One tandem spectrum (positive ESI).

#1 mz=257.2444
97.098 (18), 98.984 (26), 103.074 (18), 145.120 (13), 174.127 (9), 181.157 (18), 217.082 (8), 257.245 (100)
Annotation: Ion formula probably C16H33O2+. This scan alone may not settle the call. RT = 4.2 min

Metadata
Source: Staphylococcus aureus
MS platform: maXis
Study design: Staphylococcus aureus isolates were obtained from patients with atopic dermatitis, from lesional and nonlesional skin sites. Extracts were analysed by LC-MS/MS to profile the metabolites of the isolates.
Run details: clinical group: atopic dermatitis; extract: ethyl acetate/methanol 50/50, SPE Oasis HLB; material: bacterial isolate extract
Dataset: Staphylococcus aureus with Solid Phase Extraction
